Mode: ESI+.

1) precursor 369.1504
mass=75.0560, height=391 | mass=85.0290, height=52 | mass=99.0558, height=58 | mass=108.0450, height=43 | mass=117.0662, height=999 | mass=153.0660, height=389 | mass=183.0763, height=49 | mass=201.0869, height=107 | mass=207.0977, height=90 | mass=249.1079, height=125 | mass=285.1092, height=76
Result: C13H25N2O10+; most likely C13H24N2O10 as [M+H]+. No structure assigned. It comes off at 0.6 min.
Peak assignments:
75.0560: C2H7N2O+
85.0290: C4H5O2+
99.0558: C4H7N2O+
108.0450: C6H6NO+
117.0662: C4H9N2O2+
153.0660: C7H9N2O2+
183.0763: C8H11N2O3+
201.0869: C8H13N2O4+
207.0977: C7H15N2O5+
285.1092: C12H17N2O6+ loss of CH8O4

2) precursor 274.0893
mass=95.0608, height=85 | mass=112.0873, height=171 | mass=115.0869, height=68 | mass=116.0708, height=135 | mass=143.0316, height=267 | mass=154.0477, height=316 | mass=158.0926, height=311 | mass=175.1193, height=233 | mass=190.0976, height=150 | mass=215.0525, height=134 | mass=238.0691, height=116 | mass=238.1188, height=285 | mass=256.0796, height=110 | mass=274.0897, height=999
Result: [M+Na]+ of C9H17NO7; best candidate, uncertain: CC(NC(C=O)C(O)C(O)C(O)CO)C(=O)O. It comes off at 0.6 min.

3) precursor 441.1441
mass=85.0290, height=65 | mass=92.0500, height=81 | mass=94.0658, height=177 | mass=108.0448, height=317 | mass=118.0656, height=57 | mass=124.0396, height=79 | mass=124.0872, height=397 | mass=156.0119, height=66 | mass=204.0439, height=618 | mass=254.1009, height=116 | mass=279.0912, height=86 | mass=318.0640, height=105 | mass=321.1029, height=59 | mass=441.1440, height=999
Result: Likely Cc1cc(C)nc(NS(=O)(=O)c2ccc(NC3OC(CO)C(O)C(O)C3O)cc2)n1 (C18H24N4O7S, [M+H]+). Class: Benzene and substituted derivatives. It comes off at 2.4 min.
Peak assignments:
85.0290: C4H5O2+
92.0500: C6H6N+
94.0658: C6H8N+
108.0448: C6H6NO+
118.0656: C8H8N+
124.0396: C6H6NO2+
124.0872: C6H10N3+ (piece *Nc1nc(C)cc(C)n1)
156.0119: C6H6NO2S+
254.1009: C16H16NS+
318.0640: C10H14N4O6S+•
321.1029: C14H17N4O3S+
441.1440: precursor
Possible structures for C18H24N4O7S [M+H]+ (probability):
Cc1cc(C)nc(NS(=O)(=O)c2ccc(NC3OC(CO)C(O)C(O)C3O)cc2)n1, p=0.72
other, p=0.28

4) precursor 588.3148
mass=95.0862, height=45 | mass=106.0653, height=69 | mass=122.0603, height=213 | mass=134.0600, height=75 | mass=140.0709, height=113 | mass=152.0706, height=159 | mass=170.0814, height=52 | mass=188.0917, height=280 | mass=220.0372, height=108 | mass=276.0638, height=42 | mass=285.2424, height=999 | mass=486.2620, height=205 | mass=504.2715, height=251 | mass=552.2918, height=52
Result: Ion formula probably C25H51NO12P+. Class: Glycerophospholipids. It comes off at 5.0 min.
Peak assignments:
95.0862: C7H11+
106.0653: C7H8N+
122.0603: C7H8NO+
134.0600: C8H8NO+
140.0709: C7H10NO2+
152.0706: C8H10NO2+
170.0814: C8H12NO3+
188.0917: C8H14NO4+
220.0372: C7H11NO5P+
276.0638: C10H15NO6P+
486.2620: C24H41NO7P+

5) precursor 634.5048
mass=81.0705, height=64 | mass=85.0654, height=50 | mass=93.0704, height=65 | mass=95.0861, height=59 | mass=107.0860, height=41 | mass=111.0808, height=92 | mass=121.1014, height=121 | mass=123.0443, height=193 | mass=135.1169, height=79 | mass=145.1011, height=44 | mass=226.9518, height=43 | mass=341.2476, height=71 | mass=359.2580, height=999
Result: Low-mass fragments fit 135.1169 C10H15+, 123.0443 C7H7O2+, 121.1014 C9H13+, 111.0808 C7H11O+, 95.0861 C7H11+, 93.0704 C7H9+, 81.0705 C6H9+. Formula: undetermined. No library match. It comes off at 10.0 min.

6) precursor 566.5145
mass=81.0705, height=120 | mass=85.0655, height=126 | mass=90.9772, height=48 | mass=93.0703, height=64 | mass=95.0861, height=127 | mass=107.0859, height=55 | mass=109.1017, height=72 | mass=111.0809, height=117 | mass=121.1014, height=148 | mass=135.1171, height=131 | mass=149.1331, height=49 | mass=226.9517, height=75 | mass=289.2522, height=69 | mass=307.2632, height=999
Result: Ion formula probably C35H68NO4+. It comes off at 10.5 min.
Peak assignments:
81.0705: C6H9+
85.0655: C5H9O+
93.0703: C7H9+
95.0861: C7H11+
107.0859: C8H11+
109.1017: C8H13+
111.0809: C7H11O+
121.1014: C9H13+
135.1171: C10H15+
149.1331: C11H17+
307.2632: C20H35O2+
Possible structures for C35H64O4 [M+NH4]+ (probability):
10-pentadecanoyloxyicosa-11,14-dienoic acid, CCCCCC=CCC=CC(CCCCCCCCC(=O)O)OC(=O)CCCCCCCCCCCCCC, p=0.18
other, p=0.82

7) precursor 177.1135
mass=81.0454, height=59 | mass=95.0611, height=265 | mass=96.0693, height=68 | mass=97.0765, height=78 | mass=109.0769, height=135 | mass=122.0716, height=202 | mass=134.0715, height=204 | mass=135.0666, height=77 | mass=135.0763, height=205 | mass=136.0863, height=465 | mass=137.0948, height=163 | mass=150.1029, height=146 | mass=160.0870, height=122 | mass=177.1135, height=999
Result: Ion formula C9H13N4+; adduct and structure open. It comes off at 10.9 min.
Peak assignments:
81.0454: C4H5N2+ loss of C5H8N2
95.0611: C5H7N2+ loss of C4H6N2
97.0765: C5H9N2+ loss of C4H4N2
109.0769: C6H9N2+ loss of C3H4N2
122.0716: C6H8N3+ loss of C3H5N
134.0715: C7H8N3+ loss of C2H5N
135.0666: C6H7N4+ loss of C3H6
137.0948: C7H11N3+•
150.1029: C8H12N3+ loss of HCN
160.0870: C9H10N3+ loss of NH3
177.1135: precursor

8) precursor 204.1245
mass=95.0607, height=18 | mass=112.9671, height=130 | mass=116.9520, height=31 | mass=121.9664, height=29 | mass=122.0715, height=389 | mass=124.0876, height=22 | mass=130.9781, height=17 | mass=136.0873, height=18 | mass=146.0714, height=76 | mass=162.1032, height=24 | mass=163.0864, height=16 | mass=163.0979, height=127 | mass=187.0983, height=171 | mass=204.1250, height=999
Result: Ion formula probably C10H14N5+. It comes off at 14.1 min.
Peak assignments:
95.0607: C5H7N2+
122.0715: C6H8N3+ loss of C4H6N2
124.0876: C6H10N3+ loss of C4H4N2
136.0873: C7H10N3+ loss of C3H4N2
146.0714: C8H8N3+ loss of C2H6N2
162.1032: C9H12N3+ loss of CH2N2
163.0979: C8H11N4+ loss of C2H3N
187.0983: C10H11N4+ loss of NH3
204.1250: precursor

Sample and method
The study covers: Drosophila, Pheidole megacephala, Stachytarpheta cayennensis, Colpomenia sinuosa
Mass spectrometer: Q Exactive
Extract: methanol-water (4:1)
Method: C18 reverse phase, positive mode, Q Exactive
Material: insect
Latitude and longitude as deposited: 21.62 N, 158.02 W
Project: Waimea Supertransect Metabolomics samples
